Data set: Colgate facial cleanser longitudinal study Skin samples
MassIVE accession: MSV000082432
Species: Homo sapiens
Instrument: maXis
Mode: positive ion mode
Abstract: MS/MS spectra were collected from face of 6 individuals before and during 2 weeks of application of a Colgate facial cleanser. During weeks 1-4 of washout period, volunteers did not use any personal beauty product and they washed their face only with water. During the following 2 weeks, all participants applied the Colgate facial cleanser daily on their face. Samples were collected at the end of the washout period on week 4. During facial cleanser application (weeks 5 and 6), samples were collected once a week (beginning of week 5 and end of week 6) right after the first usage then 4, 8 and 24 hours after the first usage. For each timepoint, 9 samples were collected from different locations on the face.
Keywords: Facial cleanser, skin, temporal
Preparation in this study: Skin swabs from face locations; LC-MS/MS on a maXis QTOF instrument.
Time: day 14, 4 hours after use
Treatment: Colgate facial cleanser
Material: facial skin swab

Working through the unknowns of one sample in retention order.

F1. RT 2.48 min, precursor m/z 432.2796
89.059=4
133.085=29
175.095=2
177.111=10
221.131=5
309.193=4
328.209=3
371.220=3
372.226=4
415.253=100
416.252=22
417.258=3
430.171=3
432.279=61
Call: Likely Nonaethylene glycol, OCCOCCOCCOCCOCCOCCOCCOCCOCCO (C18H38O10, [M+NH4]+). Class: Organooxygen compounds. Estimated probability 0.83.
Peaks: m/z 133.085 C6H13O3+ (*CCOCCOCCO); m/z 177.111 C8H17O4+ (*CCOCCOCCOCCO); m/z 221.131 C17H17+; m/z 415.253 C18H39O10+ (loss of NH3); m/z 432.279 C18H42NO10+ (precursor)
Candidates for C18H38O10 [M+NH4]+, with the chance of each: Nonaethylene glycol, OCCOCCOCCOCCOCCOCCOCCOCCOCCO: 0.83; something else: 0.17

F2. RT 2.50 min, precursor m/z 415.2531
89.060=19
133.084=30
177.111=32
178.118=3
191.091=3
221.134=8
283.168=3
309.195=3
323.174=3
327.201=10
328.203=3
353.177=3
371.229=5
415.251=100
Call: Tentatively Nonaethylene glycol, OCCOCCOCCOCCOCCOCCOCCOCCOCCO (C18H38O10, [M+H]+). This scan alone may not settle the call. Estimated probability 0.63.
Peaks: m/z 89.060 C4H9O2+; m/z 177.111 C8H17O4+; m/z 191.091 C8H15O5+; m/z 221.134 C17H17+; m/z 327.201 C14H31O8+ (loss of C4H8O2); m/z 371.229 C16H35O9+ (loss of C2H4O); m/z 415.251 C18H39O10+ (precursor)
Candidates for C18H38O10 [M+H]+, with the chance of each: Nonaethylene glycol, OCCOCCOCCOCCOCCOCCOCCOCCOCCO: 0.63; OCCOCCOCCOCC(COCCO)COCCOCCOCCO: 0.07; OCCOCCOCCOCCOCCOCC(O)CCC(CO)(CO)CO: 0.04; something else: 0.26

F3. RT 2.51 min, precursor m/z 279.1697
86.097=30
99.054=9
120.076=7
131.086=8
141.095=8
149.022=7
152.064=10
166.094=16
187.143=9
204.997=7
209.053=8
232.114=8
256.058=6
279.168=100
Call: Ion C15H23N2O3+, likely [M+H]+ of C15H22N2O3; structure open.

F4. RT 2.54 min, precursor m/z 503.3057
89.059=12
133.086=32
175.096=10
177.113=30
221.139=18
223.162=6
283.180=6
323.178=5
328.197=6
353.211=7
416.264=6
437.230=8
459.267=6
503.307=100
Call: Likely undecaethylene glycol, OCCOCCOCCOCCOCCOCCOCCOCCOCCOCCOCCO (C22H46O12, [M+H]+).

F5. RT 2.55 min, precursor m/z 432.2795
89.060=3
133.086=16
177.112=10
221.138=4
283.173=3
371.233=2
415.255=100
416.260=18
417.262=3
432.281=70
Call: Likely Nonaethylene glycol, OCCOCCOCCOCCOCCOCCOCCOCCOCCO (C18H38O10, [M+NH4]+). Estimated probability 0.87.
Peaks: m/z 133.086 C6H13O3+ (*CCOCCOCCO); m/z 177.112 C8H17O4+ (*CCOCCOCCOCCO); m/z 415.255 C18H39O10+ (loss of NH3); m/z 432.281 C18H42NO10+ (precursor)
Candidates for C18H38O10 [M+NH4]+, with the chance of each: Nonaethylene glycol, OCCOCCOCCOCCOCCOCCOCCOCCOCCO: 0.87; something else: 0.13

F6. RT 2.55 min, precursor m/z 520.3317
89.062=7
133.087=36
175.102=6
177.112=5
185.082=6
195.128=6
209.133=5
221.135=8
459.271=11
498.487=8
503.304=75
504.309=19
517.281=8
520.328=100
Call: Likely undecaethylene glycol, OCCOCCOCCOCCOCCOCCOCCOCCOCCOCCOCCO (C22H46O12, [M+NH4]+). Estimated probability 0.83.
Peaks: m/z 133.087 C6H13O3+ (*CCOCCOCCO); m/z 177.112 C8H17O4+ (*CCOCCOCCOCCO); m/z 185.082 C9H13O4+; m/z 209.133 C16H17+; m/z 503.304 C22H47O12+ (loss of NH3); m/z 520.328 C22H50NO12+ (precursor)
Candidates for C22H46O12 [M+NH4]+, with the chance of each: undecaethylene glycol, OCCOCCOCCOCCOCCOCCOCCOCCOCCOCCOCCO: 0.83; something else: 0.17

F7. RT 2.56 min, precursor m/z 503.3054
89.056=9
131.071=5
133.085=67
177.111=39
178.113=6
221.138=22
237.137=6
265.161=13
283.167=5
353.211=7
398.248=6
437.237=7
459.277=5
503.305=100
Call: Likely undecaethylene glycol, OCCOCCOCCOCCOCCOCCOCCOCCOCCOCCOCCO (C22H46O12, [M+H]+). Estimated probability 0.83.
Peaks: m/z 131.071 C6H11O3+; m/z 133.085 C6H13O3+ (*CCOCCOCCO); m/z 177.111 C8H17O4+ (*CCOCCOCCOCCO); m/z 221.138 C10H21O5+ (*CCOCCOCCOCCOCCO); m/z 437.237 C20H37O10+ (loss of C2H10O2); m/z 459.277 C20H43O11+ (loss of C2H4O); m/z 503.305 C22H47O12+ (precursor)
Candidates for C22H46O12 [M+H]+, with the chance of each: undecaethylene glycol, OCCOCCOCCOCCOCCOCCOCCOCCOCCOCCOCCO: 0.83; something else: 0.17

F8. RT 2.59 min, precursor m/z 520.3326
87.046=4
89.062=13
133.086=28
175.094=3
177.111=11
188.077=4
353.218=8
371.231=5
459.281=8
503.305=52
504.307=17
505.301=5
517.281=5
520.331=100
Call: Likely undecaethylene glycol, OCCOCCOCCOCCOCCOCCOCCOCCOCCOCCOCCO (C22H46O12, [M+NH4]+). This scan alone may not settle the call. Estimated probability 0.78.
Peaks: m/z 133.086 C6H13O3+ (*CCOCCOCCO); m/z 177.111 C8H17O4+ (*CCOCCOCCOCCO); m/z 459.281 C20H43O11+ (*OCCOCCOCCOCCOCCOCCOCCOCCOCCOCCO); m/z 503.305 C22H47O12+ (loss of NH3); m/z 520.331 C22H50NO12+ (precursor)
Candidates for C22H46O12 [M+NH4]+, with the chance of each: undecaethylene glycol, OCCOCCOCCOCCOCCOCCOCCOCCOCCOCCOCCO: 0.78; something else: 0.22

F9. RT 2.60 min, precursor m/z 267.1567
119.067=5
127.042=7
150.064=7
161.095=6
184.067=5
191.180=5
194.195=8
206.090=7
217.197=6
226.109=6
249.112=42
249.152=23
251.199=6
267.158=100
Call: Best ion formula, uncertain: C15H23O4+. This scan alone may not settle the call.

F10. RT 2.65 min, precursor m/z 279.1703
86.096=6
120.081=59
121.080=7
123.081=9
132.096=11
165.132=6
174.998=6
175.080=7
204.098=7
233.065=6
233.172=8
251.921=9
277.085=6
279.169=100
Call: Ion C15H23N2O3+, likely [M+H]+ of C15H22N2O3; structure open. Estimated probability 0.87.
Peaks: m/z 86.096 C5H12N+; m/z 120.081 C8H10N+; m/z 123.081 C8H11O+; m/z 279.169 C15H23N2O3+ (precursor)

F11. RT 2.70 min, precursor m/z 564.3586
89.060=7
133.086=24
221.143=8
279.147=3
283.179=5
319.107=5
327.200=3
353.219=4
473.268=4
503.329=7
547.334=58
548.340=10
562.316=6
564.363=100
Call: [M+NH4]+ of C24H50O13: dodecaethylene glycol, OCCOCCOCCOCCOCCOCCOCCOCCOCCOCCOCCOCCO. Class: Organooxygen compounds. This scan alone may not settle the call. Estimated probability 0.91.
Peaks: m/z 89.060 C4H9O2+ (*CCOCCO); m/z 133.086 C6H13O3+ (*CCOCCOCCO); m/z 327.200 C14H31O8+ (*OCCOCCOCCOCCOCCOCCOCCO); m/z 547.334 C24H51O13+ (loss of NH3); m/z 564.363 C24H54NO13+ (precursor)
Candidates for C24H50O13 [M+NH4]+, with the chance of each: dodecaethylene glycol, OCCOCCOCCOCCOCCOCCOCCOCCOCCOCCOCCOCCO: 0.91; something else: 0.09

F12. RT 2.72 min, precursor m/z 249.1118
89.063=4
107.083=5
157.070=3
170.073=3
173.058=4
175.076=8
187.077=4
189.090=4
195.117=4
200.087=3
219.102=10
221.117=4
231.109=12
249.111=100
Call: Best ion formula, uncertain: C14H17O4+.

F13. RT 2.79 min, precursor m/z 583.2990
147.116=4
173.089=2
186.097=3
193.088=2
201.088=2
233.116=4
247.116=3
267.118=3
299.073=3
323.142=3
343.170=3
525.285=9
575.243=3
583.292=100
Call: Candidate ion formulas, none certain: C30H44N2NaO8+ (score 0.08, explains 82%).

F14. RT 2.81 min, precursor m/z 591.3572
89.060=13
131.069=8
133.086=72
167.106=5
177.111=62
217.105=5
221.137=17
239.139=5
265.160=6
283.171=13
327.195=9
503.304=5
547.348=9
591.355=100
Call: Likely HO-PEG13-OH, OCCOCCOCCOCCOCCOCCOCCOCCOCCOCCOCCOCCOCCO (C26H54O14, [M+H]+). Estimated probability 0.83.
Peaks: m/z 89.060 C4H9O2+ (*CCOCCO); m/z 133.086 C6H13O3+ (*CCOCCOCCO); m/z 167.106 C10H15O2+; m/z 177.111 C8H17O4+ (*CCOCCOCCOCCO); m/z 221.137 C10H21O5+ (*CCOCCOCCOCCOCCO); m/z 265.160 C19H21O+; m/z 283.171 C19H23O2+; m/z 503.304 C22H47O12+ (*OCCOCCOCCOCCOCCOCCOCCOCCOCCOCCOCCO); m/z 591.355 C26H55O14+ (precursor)
Candidates for C26H54O14 [M+H]+, with the chance of each: HO-PEG13-OH, OCCOCCOCCOCCOCCOCCOCCOCCOCCOCCOCCOCCOCCO: 0.83; something else: 0.17

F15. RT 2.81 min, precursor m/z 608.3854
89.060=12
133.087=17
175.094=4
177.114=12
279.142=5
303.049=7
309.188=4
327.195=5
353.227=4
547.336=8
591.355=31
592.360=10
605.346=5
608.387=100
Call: Best ion formula, uncertain: C26H58NO14+. Estimated probability 0.75.
Peaks: m/z 89.060 C4H9O2+; m/z 133.087 C6H13O3+; m/z 279.142 C12H23O7+; m/z 309.188 C14H29O7+; m/z 327.195 C21H27O3+; m/z 547.336 C24H51O13+ (loss of C2H7NO); m/z 591.355 C26H55O14+ (loss of NH3); m/z 608.387 C26H58NO14+ (precursor)

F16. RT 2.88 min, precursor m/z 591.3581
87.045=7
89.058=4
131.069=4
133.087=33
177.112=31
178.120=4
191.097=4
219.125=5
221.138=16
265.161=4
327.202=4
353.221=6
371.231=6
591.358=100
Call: Likely HO-PEG13-OH, OCCOCCOCCOCCOCCOCCOCCOCCOCCOCCOCCOCCOCCO (C26H54O14, [M+H]+). Estimated probability 0.75.
Peaks: m/z 87.045 C4H7O2+; m/z 131.069 C6H11O3+; m/z 133.087 C6H13O3+ (*CCOCCOCCO); m/z 177.112 C8H17O4+ (*CCOCCOCCOCCO); m/z 221.138 C10H21O5+ (*CCOCCOCCOCCOCCO); m/z 327.202 C14H31O8+ (*OCCOCCOCCOCCOCCOCCOCCO); m/z 591.358 C26H55O14+ (precursor)
Candidates for C26H54O14 [M+H]+, with the chance of each: HO-PEG13-OH, OCCOCCOCCOCCOCCOCCOCCOCCOCCOCCOCCOCCOCCO: 0.75; something else: 0.25

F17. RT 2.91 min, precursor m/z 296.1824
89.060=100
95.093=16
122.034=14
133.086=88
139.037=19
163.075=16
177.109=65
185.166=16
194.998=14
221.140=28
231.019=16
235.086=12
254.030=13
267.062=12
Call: Best ion formula, uncertain: C16H26NO4+. This scan alone may not settle the call.

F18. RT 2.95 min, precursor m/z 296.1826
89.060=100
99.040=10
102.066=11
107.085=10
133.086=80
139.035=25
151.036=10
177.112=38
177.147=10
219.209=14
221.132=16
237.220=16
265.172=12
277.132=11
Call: Best ion formula, uncertain: C16H26NO4+. This scan alone may not settle the call. Estimated probability 0.70.
Peaks: m/z 107.085 C8H11+; m/z 177.147 C9H21O3+

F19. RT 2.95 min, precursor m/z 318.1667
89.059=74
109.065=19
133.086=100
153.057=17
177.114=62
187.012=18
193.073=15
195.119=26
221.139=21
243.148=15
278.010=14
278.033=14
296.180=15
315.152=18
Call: Fragments with one fitting formula: 89.059 C4H9O2+. Often a marker: 89.059 (polyethylene glycol unit); isomers are possible.

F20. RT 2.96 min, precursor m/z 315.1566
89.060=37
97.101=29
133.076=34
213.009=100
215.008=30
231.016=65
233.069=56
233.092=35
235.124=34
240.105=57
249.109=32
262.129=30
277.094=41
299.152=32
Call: Fragments with one fitting formula: 97.101 C7H13+, 89.060 C4H9O2+. Often a marker: 89.060 (polyethylene glycol unit); isomers are possible.

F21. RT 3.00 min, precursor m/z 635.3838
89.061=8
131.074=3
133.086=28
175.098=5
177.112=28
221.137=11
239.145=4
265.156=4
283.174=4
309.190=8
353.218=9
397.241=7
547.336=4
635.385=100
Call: Tentatively HO-PEG14-OH, OCCOCCOCCOCCOCCOCCOCCOCCOCCOCCOCCOCCOCCOCCO (C28H58O15, [M+H]+). Estimated probability 0.64.
Peaks: m/z 133.086 C6H13O3+; m/z 175.098 C8H15O4+; m/z 177.112 C8H17O4+; m/z 221.137 C10H21O5+; m/z 265.156 C19H21O+; m/z 283.174 C12H27O7+; m/z 309.190 C14H29O7+; m/z 353.218 C16H33O8+; m/z 397.241 C18H37O9+; m/z 547.336 C24H51O13+ (loss of C4H8O2); m/z 635.385 C28H59O15+ (precursor)
Candidates for C28H58O15 [M+H]+, with the chance of each: HO-PEG14-OH, OCCOCCOCCOCCOCCOCCOCCOCCOCCOCCOCCOCCOCCOCCO: 0.64; something else: 0.36

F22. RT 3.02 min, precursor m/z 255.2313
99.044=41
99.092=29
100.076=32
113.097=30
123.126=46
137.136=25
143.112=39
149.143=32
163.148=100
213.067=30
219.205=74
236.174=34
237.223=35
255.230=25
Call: Ion C16H31O2+, likely [M+H]+ of C16H30O2; structure open. Much of the strong signal is not assigned to this ion.

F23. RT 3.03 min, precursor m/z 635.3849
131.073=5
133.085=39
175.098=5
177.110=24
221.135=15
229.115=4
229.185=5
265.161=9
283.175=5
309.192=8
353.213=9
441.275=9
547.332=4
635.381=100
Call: Best ion formula, uncertain: C28H59O15+. This scan alone may not settle the call.

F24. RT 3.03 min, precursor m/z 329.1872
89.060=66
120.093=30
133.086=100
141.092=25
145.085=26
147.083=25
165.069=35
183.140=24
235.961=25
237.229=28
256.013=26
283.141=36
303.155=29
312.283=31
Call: Best ion formula, uncertain: C19H25N2O3+. This scan alone may not settle the call.

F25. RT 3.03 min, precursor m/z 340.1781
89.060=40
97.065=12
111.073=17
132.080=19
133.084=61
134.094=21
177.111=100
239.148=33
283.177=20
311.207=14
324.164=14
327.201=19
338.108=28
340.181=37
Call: Best ion formula, uncertain: C14H30NO6S+. This scan alone may not settle the call. Estimated probability 0.77.
Peaks: m/z 89.060 C4H9O2+; m/z 97.065 C6H9O+; m/z 132.080 C9H10N+; m/z 177.111 C8H17O4+; m/z 239.148 C10H23O6+; m/z 340.181 C14H30NO6S+ (precursor)

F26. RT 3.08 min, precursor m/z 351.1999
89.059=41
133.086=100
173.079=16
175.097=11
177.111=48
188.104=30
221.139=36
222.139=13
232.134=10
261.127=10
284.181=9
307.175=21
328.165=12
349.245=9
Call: Fragments with one fitting formula: 89.059 C4H9O2+. Often a marker: 89.059 (polyethylene glycol unit); isomers are possible.

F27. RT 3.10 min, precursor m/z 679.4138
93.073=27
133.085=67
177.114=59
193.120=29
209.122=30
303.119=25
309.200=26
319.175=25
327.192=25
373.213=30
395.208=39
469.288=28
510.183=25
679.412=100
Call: Best ion formula, uncertain: C30H63O16+. This scan alone may not settle the call. Much of the strong signal is not assigned to this ion.

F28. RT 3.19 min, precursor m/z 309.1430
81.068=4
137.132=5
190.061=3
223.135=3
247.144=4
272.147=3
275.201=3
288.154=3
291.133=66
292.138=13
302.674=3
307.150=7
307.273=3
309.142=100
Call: Precursor loses H2O to 291.133. Fragments with one fitting formula: 137.132 C10H17+.

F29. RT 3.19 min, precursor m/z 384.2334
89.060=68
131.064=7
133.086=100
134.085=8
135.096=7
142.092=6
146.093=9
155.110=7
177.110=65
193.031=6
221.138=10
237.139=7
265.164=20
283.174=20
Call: Best ion formula, uncertain: C18H35NNaO6+. This ion alone may not settle the call. Estimated probability 0.73.
Peaks: m/z 89.060 C4H9O2+; m/z 133.086 C6H13O3+; m/z 146.093 C8H13NNa+; m/z 177.110 C8H17O4+; m/z 221.138 C10H21O5+; m/z 265.164 C12H25O6+
